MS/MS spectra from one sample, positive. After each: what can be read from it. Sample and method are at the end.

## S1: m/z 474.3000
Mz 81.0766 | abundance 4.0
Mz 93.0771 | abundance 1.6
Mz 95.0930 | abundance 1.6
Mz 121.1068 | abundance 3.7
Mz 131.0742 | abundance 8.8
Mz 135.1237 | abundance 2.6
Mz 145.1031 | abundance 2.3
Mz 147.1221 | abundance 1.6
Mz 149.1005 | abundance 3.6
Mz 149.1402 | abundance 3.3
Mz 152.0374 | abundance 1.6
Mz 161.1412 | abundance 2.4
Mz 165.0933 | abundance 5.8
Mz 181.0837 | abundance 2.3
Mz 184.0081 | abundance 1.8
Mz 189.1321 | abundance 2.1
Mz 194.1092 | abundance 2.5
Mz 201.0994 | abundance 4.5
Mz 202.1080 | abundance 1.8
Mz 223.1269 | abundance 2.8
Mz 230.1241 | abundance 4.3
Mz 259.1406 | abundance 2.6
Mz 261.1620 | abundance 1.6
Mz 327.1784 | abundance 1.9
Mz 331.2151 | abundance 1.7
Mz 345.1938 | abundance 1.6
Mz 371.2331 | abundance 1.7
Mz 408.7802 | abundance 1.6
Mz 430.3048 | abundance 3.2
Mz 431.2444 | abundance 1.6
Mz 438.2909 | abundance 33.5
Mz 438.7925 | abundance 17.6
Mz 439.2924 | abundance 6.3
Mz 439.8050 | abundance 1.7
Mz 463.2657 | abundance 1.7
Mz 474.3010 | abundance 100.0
Low-mass fragments fit 161.1412 C6H17N4O+, 149.1402 C5H17N4O+, 145.1031 C11H13+. Retention time: 426 s.

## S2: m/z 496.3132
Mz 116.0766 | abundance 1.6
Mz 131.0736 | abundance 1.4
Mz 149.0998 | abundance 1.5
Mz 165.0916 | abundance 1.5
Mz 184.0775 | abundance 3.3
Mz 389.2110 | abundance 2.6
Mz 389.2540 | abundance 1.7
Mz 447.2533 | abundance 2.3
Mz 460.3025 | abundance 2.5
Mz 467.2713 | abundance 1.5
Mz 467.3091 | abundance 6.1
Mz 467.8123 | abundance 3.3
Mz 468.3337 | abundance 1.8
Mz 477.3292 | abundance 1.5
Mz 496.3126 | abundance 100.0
Tentative composition C24H48O8P+. The selected precursor is its M+1 isotope peak. Retention time: 431 s.

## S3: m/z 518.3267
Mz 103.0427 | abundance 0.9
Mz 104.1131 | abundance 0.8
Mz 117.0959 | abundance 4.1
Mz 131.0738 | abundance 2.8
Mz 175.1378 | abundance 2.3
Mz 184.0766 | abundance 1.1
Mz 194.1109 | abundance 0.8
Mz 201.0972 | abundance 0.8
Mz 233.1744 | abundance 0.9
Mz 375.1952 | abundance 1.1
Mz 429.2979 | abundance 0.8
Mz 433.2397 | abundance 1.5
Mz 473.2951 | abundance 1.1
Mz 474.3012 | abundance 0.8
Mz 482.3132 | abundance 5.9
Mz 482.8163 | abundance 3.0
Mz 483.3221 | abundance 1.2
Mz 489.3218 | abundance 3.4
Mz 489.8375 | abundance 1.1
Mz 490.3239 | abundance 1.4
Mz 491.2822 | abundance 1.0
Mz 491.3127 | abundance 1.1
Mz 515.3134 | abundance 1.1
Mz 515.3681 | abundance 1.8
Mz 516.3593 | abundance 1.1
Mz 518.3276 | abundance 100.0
Tentative composition C26H49NO7P+. This scan alone may not settle the call. Retention time: 426 s.

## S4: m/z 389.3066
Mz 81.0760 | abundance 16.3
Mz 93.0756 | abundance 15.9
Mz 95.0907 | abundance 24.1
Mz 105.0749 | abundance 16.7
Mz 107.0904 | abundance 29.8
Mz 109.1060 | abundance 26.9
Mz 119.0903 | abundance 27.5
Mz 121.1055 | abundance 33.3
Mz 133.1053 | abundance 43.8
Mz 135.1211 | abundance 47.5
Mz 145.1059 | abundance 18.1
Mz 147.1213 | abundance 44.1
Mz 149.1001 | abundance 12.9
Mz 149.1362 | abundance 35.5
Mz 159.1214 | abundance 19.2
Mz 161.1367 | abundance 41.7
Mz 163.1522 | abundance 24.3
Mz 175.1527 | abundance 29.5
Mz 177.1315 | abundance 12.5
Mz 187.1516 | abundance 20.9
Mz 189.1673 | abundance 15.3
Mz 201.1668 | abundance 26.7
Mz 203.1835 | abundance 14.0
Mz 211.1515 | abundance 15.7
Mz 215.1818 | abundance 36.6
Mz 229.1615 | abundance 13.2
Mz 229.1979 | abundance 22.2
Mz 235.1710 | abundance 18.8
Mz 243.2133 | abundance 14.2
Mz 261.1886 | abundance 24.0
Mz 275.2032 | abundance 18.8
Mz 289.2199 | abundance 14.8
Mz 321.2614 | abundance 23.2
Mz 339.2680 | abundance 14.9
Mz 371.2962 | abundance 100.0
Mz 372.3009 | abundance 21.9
Composition C25H41O3+; not identified further. This scan alone may not settle the call. Much of the strong signal is not assigned to this ion. Retention time: 423 s.

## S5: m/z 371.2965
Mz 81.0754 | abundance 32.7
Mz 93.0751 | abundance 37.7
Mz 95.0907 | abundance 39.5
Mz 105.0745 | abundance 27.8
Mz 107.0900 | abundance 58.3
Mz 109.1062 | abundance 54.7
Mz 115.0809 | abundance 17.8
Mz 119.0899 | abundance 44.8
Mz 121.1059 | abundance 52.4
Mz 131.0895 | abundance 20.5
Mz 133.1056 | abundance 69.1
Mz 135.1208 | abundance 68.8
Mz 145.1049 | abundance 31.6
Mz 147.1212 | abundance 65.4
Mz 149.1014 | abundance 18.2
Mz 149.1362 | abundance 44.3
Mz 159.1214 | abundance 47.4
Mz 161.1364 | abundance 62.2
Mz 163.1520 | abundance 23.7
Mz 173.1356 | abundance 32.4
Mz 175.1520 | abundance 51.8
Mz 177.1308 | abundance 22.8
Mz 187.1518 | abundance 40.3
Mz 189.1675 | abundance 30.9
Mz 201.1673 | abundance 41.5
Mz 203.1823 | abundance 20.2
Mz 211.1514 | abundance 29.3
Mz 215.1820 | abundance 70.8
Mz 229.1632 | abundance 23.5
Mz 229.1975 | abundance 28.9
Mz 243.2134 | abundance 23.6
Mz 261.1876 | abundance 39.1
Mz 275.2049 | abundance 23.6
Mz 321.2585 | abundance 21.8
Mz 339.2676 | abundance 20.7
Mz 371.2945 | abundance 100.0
Tentative composition C25H39O2+. This scan alone may not settle the call. Much of the strong signal is not assigned to this ion. Retention time: 423 s.

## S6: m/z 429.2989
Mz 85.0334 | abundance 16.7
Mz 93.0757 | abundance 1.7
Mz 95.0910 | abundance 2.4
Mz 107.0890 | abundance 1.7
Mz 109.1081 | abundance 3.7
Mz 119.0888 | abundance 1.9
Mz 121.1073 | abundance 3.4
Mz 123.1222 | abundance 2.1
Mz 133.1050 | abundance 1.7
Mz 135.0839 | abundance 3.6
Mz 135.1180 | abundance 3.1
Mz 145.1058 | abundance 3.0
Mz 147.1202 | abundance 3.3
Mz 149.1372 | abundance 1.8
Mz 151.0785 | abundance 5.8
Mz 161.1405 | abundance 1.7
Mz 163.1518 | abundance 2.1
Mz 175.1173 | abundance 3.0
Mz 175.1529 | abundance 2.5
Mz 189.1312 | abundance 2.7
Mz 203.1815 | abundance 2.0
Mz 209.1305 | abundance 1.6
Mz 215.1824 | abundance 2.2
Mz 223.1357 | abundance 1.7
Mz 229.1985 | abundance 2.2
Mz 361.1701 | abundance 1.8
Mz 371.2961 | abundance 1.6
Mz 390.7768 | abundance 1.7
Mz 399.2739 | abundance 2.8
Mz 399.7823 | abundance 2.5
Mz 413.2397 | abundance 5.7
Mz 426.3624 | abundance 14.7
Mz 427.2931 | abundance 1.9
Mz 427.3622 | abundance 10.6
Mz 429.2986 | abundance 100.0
Tentative composition C25H42NaO4+. This scan alone may not settle the call. Retention time: 423 s.

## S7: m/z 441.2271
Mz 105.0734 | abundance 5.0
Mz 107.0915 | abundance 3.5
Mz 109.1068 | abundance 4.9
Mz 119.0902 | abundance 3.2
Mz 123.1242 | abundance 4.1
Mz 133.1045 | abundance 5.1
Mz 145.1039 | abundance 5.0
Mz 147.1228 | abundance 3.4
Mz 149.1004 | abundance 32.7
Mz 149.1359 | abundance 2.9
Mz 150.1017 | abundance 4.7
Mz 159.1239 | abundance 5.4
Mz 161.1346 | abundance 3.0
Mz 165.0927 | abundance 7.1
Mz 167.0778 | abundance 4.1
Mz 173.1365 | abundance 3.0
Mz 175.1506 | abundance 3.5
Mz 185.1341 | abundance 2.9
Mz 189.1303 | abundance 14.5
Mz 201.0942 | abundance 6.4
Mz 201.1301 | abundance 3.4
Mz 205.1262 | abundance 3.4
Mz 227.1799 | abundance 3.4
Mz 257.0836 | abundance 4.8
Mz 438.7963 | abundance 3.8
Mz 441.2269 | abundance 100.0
Composition C24H34NaO6+; not identified further. This scan alone may not settle the call. Retention time: 419 s.

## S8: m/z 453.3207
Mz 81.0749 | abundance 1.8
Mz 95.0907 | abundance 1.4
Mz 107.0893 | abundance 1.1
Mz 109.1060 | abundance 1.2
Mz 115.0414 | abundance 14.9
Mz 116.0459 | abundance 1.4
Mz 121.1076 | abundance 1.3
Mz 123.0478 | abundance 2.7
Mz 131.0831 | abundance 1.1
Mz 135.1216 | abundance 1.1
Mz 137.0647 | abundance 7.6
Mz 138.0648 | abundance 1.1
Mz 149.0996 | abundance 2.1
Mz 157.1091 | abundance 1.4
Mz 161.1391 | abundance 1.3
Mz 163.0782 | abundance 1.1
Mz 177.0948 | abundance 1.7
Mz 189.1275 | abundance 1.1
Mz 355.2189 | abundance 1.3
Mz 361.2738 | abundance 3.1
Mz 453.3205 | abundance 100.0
Composition C24H46NaO6+; not identified further. This scan alone may not settle the call. Retention time: 415 s.

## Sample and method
Sample origin: Mus musculus
Mass spectrometer: impact
Infection phase: post
Latitude and longitude as deposited: 32.84 N, 117.26 W
Material: feces
Method: LC-MS C18 positive ESI, maXis Impact
Treatment: Trypanosoma cruzi infection (CL+Luc)
Health: Chagas disease (infected)
Time: day 49 post-infection
Extract: 50% methanol
